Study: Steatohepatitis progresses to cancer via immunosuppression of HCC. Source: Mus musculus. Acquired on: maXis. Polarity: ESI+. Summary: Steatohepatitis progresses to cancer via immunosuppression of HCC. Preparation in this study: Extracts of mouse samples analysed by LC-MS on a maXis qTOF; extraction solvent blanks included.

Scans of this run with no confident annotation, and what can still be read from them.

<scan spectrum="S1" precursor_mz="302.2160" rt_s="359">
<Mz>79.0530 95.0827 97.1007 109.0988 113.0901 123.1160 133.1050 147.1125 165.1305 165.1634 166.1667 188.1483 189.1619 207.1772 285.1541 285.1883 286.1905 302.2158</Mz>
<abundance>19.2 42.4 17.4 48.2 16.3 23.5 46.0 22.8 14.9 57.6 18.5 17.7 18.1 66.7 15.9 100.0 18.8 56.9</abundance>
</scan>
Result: Losses from the precursor: NH3 to 285.1883. By mass alone: 165.1634 C12H21+, 123.1160 C9H15+, 97.1007 C7H13+, 79.0530 C6H7+. No confident formula. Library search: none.

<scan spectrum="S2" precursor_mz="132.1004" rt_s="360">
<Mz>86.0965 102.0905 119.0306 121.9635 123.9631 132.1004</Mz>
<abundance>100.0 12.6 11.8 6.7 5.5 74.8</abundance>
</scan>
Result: Losses from the precursor: CH2O to 102.0905. By mass alone: 86.0965 C5H12N+. No confident formula. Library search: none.

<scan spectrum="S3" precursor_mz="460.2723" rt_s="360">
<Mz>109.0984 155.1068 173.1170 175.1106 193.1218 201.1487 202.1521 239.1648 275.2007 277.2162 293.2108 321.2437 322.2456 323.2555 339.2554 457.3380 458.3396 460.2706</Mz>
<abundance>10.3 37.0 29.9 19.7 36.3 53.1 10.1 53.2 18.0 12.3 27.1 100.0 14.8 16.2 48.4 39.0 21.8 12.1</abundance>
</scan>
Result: By mass alone: 173.1170 C9H17O3+, 155.1068 C9H15O2+. No confident formula. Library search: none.

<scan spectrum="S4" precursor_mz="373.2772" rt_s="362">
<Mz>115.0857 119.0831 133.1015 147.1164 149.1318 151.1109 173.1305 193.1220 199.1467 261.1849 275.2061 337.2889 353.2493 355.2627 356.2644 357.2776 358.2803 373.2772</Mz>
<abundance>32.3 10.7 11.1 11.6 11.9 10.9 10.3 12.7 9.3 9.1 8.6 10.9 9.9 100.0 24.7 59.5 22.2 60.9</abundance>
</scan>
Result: By mass alone: 149.1318 C11H17+, 147.1164 C11H15+, 133.1015 C10H13+, 115.0857 C5H11N2O+. No confident formula. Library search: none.

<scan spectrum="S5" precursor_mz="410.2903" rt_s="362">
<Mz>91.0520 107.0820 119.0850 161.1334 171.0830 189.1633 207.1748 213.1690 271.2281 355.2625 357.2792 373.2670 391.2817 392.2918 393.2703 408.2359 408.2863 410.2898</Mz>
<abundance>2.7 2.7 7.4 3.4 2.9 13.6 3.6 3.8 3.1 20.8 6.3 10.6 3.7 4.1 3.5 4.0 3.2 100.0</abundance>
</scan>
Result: Tentative composition C23H40NO5+. A better scan would help confirm this.

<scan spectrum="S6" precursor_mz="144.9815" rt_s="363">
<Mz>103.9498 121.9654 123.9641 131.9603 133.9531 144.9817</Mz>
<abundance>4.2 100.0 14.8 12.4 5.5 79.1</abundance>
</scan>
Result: Reads as inorganic or metal-containing ion.

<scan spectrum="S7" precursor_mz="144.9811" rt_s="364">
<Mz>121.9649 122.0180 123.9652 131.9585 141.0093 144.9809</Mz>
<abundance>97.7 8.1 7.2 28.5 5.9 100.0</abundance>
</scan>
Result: Reads as inorganic or metal-containing ion.

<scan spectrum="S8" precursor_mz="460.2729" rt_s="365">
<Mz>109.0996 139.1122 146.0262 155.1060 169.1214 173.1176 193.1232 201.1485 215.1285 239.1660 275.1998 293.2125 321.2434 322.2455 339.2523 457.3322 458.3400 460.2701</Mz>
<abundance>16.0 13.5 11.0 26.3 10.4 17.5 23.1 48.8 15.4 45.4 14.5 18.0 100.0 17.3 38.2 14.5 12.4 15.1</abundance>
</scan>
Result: No confident formula. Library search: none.

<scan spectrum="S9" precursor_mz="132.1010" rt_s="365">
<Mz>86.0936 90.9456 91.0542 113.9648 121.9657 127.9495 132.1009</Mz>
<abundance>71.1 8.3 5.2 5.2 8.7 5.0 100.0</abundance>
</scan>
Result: Composition C6H14NO2+; not identified further. A better scan would help confirm this.

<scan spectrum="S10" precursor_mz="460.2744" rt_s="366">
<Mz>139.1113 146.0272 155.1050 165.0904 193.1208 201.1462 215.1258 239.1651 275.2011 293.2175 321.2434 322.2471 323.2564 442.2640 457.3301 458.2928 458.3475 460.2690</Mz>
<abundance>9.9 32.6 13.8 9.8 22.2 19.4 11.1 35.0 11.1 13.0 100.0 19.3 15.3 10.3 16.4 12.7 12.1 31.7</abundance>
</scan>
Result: By mass alone: 139.1113 C9H15O+. No confident formula. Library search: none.

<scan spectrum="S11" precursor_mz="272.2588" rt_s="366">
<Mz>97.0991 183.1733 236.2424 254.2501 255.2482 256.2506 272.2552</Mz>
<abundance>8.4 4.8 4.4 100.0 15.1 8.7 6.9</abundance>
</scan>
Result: Composition C16H34NO2+; not identified further. A better scan would help confirm this.

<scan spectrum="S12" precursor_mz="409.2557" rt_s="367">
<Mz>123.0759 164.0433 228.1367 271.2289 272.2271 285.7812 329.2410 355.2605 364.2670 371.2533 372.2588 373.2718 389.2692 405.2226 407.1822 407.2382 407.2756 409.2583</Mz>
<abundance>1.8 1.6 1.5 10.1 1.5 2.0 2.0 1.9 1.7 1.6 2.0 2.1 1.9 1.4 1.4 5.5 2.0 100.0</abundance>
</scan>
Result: No confident formula. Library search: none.

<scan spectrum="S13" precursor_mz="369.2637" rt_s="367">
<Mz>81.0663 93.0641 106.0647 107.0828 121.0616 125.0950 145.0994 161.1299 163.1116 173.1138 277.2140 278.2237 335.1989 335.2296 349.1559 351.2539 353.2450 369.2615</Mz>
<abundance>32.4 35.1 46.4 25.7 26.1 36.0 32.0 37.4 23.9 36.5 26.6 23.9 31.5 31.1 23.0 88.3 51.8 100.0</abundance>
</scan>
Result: Tentative composition C21H37O5+.

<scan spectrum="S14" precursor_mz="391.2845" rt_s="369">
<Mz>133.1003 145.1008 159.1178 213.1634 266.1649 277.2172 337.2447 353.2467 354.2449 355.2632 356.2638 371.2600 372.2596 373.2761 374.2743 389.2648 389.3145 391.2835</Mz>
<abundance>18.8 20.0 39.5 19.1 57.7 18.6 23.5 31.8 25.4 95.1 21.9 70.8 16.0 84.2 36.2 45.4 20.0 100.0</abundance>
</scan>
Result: Composition C24H39O4+; not identified further.

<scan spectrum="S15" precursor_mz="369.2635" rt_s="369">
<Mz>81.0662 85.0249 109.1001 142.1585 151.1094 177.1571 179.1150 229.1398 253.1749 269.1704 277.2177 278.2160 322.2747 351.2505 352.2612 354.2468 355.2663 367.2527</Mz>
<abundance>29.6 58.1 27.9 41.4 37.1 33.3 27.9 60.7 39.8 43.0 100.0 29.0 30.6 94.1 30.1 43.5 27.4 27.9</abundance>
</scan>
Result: Tentative composition C21H37O5+.

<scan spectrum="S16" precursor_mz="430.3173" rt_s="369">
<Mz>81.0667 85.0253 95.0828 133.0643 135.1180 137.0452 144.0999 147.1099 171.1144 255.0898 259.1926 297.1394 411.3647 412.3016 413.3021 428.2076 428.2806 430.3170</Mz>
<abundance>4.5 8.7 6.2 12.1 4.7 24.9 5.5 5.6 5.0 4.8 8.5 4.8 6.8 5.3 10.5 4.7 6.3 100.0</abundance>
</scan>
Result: No confident formula. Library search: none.

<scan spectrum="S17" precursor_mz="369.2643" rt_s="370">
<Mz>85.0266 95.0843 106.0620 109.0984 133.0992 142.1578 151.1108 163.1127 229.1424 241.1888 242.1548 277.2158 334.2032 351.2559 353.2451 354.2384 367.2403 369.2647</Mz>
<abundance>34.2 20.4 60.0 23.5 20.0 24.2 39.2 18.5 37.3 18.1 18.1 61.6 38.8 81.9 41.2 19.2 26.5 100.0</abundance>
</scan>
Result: By mass alone: 142.1578 C9H20N+, 95.0843 C7H11+. No confident formula. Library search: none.

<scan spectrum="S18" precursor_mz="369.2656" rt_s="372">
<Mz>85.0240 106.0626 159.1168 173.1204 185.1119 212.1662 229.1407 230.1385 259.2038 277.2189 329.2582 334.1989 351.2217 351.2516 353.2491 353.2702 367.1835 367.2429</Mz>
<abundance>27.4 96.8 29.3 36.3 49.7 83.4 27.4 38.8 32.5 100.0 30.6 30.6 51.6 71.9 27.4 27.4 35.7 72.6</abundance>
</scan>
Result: Tentative composition C21H37O5+. A better scan would help confirm this.

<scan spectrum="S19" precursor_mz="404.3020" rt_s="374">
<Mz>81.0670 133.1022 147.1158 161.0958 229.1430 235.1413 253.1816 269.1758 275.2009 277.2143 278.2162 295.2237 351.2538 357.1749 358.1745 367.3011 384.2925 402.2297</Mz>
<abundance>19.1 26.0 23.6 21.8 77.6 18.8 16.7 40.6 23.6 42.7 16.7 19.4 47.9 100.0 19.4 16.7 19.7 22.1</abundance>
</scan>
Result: By mass alone: 147.1158 C11H15+. No confident formula. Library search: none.

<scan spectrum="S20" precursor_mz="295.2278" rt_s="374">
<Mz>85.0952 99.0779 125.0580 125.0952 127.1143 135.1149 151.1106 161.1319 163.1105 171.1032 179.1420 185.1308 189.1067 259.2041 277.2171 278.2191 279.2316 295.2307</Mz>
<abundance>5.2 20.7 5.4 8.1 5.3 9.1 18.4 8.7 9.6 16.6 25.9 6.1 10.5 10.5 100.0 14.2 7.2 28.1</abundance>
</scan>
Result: Likely formula C18H30O3 ([M+H]+, ion C18H31O3+).

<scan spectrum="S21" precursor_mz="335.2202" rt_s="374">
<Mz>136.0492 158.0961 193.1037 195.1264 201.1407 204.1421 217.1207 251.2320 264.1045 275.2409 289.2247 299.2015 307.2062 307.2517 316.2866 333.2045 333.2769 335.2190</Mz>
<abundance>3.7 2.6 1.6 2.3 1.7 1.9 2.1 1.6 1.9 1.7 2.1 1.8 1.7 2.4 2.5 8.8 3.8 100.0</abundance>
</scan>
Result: Tentative composition C20H31O4+. A better scan would help confirm this.

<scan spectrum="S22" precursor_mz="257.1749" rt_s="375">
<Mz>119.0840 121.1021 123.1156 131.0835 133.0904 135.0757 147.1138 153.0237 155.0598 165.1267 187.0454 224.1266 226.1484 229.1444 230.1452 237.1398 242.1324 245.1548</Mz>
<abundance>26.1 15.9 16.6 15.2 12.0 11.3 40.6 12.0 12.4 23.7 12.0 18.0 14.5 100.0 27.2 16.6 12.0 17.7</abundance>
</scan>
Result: Tentative composition C14H25O4+. A better scan would help confirm this. Much of the strong signal is not assigned to this ion.

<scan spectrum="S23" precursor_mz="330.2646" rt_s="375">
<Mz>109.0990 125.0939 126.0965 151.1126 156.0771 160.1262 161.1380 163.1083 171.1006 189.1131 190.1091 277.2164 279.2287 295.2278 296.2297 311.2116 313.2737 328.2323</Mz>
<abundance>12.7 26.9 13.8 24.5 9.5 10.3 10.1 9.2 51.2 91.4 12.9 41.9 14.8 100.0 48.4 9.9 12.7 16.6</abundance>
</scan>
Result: Tentative composition C18H36NO4+.

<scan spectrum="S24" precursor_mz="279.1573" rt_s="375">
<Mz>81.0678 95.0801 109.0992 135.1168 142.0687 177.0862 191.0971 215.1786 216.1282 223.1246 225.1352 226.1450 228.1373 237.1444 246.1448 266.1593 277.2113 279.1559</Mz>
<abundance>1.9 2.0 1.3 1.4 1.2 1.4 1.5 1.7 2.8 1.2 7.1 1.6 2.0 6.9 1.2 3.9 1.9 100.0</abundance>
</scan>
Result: Tentative composition C14H24NaO4+. Another ion of the same compound would help confirm this.

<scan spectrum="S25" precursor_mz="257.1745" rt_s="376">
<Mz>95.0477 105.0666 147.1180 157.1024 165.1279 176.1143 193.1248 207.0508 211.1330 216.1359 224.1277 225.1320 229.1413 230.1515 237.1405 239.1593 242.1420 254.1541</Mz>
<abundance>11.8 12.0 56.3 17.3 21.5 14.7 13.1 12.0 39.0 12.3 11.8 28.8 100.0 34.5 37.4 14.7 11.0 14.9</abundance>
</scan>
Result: Tentative composition C14H25O4+.
